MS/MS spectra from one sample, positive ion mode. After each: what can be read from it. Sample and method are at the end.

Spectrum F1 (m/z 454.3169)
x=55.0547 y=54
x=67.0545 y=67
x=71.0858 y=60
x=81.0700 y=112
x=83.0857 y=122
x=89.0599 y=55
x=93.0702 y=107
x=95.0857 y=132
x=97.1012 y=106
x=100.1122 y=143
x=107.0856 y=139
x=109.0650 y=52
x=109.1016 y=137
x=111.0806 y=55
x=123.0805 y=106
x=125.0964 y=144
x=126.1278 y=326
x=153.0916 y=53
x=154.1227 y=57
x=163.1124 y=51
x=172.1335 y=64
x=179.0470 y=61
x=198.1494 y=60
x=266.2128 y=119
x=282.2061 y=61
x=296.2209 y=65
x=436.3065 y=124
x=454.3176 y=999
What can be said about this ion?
Precursor loses H2O to 436.3065. Peaks explained: 126.1278 C8H16N+, 100.1122 C6H14N+. Tentative composition C25H44NO6+. RT 5.6 min.

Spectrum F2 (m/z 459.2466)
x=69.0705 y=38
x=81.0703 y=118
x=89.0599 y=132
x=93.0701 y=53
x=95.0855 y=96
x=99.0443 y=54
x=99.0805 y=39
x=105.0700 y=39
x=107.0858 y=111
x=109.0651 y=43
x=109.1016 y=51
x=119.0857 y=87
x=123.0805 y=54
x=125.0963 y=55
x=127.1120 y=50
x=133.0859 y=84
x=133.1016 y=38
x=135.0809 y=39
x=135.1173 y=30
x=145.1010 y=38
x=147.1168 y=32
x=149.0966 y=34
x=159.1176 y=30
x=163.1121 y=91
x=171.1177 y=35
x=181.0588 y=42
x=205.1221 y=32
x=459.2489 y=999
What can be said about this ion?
Fragments with one fitting formula: 163.1121 C11H15O+, 133.0859 C6H13O3+, 119.0857 C9H11+, 107.0858 C8H11+, 99.0443 C5H7O2+, 95.0855 C7H11+, 89.0599 C4H9O2+, 81.0703 C6H9+. Commonly read as 133.0859 (polyethylene glycol unit), 89.0599 (polyethylene glycol unit), though other structures fit. Candidate ion formulas, none certain: C23H36N2NaO6+ (100% of fragment height). RT 5.6 min.

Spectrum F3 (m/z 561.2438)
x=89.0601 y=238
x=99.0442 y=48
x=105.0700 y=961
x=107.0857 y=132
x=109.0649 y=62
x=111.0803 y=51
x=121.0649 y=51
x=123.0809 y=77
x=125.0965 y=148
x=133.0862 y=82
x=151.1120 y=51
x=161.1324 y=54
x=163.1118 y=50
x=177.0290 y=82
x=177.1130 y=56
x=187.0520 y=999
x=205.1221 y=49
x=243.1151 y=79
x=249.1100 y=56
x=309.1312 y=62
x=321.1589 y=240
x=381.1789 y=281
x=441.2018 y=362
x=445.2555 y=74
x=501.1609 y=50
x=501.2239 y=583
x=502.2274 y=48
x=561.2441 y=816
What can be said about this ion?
Precursor loses C2H4O2 to 501.2239. Fragments with one fitting formula: 161.1324 C12H17+, 133.0862 C6H13O3+, 121.0649 C8H9O+, 111.0803 C7H11O+, 109.0649 C7H9O+, 107.0857 C8H11+, 105.0700 C8H9+, 89.0601 C4H9O2+. Commonly read as 89.0601 (polyethylene glycol unit), though other structures fit. RT 5.6 min.

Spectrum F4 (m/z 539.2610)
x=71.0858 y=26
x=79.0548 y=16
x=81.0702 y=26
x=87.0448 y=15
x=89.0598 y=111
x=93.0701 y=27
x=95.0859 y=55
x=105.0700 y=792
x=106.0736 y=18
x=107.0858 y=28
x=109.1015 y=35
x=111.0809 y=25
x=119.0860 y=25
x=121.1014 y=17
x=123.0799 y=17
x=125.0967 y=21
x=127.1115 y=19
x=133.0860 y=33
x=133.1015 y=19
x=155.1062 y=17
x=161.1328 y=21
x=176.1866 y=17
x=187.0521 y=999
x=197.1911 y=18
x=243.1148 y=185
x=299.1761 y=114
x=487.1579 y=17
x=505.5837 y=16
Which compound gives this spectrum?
Fragments with one fitting formula: 105.0700 C8H9+, 95.0859 C7H11+, 89.0598 C4H9O2+. Candidate ion formulas, none certain: C24H44O11P+ (95% of fragment height); C29H40NaO8+ (95% of fragment height). RT 5.7 min.

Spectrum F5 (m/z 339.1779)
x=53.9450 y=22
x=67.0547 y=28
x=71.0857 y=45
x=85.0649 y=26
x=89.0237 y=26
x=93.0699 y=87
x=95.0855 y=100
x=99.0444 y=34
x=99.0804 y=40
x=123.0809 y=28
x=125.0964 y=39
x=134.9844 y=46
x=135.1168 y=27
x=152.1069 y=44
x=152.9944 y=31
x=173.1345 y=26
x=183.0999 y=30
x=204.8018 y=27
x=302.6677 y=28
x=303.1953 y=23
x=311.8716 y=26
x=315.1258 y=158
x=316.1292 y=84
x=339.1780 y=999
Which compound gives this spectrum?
Tentative composition C16H28NaO6+. This ion alone may not settle the call. RT 5.7 min.

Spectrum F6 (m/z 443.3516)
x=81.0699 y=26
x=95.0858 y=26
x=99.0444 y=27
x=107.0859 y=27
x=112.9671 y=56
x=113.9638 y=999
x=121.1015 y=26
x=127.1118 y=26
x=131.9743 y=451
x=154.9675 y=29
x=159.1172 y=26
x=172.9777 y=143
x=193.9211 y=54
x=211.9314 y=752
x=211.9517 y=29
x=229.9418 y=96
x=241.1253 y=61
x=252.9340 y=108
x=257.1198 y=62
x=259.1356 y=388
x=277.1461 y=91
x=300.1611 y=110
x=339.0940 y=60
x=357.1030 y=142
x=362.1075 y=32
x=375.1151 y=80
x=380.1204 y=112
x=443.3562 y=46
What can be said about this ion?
The ion is C29H47O3+. A better scan would help confirm this. Some main peaks are unassigned, so the spectrum may be mixed. RT 5.7 min.

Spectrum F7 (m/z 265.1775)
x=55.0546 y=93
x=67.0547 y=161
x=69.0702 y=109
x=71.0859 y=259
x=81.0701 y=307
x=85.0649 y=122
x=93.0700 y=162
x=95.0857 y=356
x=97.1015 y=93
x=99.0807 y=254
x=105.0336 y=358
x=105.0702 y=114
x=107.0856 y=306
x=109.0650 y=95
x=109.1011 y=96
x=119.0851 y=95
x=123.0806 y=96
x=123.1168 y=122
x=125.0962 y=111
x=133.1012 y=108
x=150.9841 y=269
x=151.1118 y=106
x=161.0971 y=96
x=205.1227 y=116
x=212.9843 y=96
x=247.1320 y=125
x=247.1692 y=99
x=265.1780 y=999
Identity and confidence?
Fragments with one fitting formula: 123.1168 C9H15+, 99.0807 C6H11O+, 95.0857 C7H11+, 85.0649 C5H9O+, 81.0701 C6H9+, 71.0859 C5H11+, 69.0702 C5H9+, 67.0547 C5H7+. Candidate ion formulas, none certain: C14H26NaO3+ (82% of fragment height). RT 5.7 min.

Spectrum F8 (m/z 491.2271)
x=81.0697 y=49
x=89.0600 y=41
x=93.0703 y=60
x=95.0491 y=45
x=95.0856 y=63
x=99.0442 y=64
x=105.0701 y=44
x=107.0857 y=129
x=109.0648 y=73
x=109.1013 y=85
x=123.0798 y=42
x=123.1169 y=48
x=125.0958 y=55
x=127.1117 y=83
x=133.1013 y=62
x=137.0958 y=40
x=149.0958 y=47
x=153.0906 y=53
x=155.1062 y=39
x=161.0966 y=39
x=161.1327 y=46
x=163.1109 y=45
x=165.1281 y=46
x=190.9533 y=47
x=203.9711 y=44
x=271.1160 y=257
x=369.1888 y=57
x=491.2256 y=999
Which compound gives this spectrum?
Fragments: 127.1117 C8H15O+, 109.1013 C8H13+, 109.0648 C7H9O+, 107.0857 C8H11+, 99.0442 C5H7O2+, 95.0856 C7H11+. Tentative composition C26H35O9+. RT 5.7 min.

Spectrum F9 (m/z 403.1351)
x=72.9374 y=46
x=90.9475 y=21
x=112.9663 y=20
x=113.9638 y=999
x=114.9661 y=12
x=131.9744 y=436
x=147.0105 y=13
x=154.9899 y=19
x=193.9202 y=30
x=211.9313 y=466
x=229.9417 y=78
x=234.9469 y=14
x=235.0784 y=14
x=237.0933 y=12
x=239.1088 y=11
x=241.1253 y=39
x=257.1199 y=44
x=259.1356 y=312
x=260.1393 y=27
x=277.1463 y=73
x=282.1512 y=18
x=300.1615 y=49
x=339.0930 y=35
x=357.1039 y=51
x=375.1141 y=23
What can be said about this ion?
Reads as iron adduct ion (FeC16H31N2O4S+). RT 5.7 min.

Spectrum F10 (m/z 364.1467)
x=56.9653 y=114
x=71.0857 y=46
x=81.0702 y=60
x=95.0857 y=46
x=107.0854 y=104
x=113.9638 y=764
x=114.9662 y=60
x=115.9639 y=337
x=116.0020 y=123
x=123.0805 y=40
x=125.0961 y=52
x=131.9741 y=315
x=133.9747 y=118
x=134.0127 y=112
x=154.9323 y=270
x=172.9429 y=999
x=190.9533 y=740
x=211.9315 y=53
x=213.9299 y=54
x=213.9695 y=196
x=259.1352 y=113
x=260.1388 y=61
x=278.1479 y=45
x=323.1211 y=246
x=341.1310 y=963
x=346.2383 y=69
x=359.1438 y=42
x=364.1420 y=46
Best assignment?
Fragments with one fitting formula: 107.0854 C8H11+, 81.0702 C6H9+. RT 5.7 min.

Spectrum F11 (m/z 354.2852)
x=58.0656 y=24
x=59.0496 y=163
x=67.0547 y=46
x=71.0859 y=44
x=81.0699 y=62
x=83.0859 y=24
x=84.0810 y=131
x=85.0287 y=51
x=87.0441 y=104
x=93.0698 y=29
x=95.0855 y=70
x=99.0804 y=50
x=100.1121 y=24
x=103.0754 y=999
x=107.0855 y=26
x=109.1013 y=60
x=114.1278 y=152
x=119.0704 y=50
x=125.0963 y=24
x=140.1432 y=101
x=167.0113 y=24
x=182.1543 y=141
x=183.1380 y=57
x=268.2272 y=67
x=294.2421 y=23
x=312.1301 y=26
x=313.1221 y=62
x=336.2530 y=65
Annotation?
Ion C17H40NO6+, likely [M+NH4]+ of C17H36O6; structure open. A better scan would help confirm this. RT 5.7 min.
Possible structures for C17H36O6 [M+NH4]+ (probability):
CCCCOCCOCCOCOCCOCCOCCCC (30%)
none of these (70%)

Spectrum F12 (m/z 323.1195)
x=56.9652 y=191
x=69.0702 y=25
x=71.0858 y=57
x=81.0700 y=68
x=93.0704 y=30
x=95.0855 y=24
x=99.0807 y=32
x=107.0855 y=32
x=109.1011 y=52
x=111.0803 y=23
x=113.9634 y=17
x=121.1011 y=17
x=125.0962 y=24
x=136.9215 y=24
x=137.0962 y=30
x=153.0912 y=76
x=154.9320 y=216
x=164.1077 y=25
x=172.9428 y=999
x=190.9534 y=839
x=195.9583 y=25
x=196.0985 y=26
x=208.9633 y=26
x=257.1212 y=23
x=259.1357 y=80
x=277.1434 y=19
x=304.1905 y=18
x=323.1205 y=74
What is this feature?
Fragments with one fitting formula: 109.1011 C8H13+, 81.0700 C6H9+, 71.0858 C5H11+. RT 5.7 min.

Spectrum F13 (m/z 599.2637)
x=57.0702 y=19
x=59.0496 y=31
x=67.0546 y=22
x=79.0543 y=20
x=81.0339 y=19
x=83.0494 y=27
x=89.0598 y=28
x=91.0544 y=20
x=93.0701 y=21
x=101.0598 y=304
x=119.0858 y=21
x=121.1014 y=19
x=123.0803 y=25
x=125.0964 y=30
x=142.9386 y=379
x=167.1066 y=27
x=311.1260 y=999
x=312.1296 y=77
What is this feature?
Tentative composition C34H40NaO8+. RT 5.8 min.

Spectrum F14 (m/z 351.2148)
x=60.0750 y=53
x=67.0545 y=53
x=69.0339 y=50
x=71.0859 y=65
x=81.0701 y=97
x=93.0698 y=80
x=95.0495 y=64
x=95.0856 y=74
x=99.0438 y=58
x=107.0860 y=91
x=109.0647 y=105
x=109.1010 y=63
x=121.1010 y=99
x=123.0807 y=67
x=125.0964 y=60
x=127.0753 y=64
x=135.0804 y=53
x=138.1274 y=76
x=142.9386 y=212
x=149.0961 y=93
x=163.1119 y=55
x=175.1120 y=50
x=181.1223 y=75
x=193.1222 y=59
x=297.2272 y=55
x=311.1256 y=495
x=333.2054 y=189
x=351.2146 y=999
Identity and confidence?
Precursor loses H2O to 333.2054. Tentative composition C18H32NaO5+. A better scan would help confirm this. RT 5.8 min.

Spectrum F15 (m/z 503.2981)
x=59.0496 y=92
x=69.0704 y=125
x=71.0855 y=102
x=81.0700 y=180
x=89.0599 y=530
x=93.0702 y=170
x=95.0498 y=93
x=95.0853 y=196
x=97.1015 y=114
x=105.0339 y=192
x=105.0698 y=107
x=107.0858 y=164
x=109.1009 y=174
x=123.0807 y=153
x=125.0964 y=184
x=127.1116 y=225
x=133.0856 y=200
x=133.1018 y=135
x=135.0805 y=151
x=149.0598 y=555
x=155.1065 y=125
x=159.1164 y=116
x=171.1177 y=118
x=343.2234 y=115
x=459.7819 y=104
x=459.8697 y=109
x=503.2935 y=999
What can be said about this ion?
Fragments with one fitting formula: 133.1018 C10H13+, 127.1116 C8H15O+, 109.1009 C8H13+, 107.0858 C8H11+, 95.0853 C7H11+, 93.0702 C7H9+, 89.0599 C4H9O2+, 81.0700 C6H9+. Commonly read as 89.0599 (polyethylene glycol unit), though other structures fit. Candidate ion formulas, none certain: C29H43O7+ (92% of fragment height); C27H44NaO7+ (96% of fragment height). RT 5.8 min.

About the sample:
Acquired on: Q Exactive
Sample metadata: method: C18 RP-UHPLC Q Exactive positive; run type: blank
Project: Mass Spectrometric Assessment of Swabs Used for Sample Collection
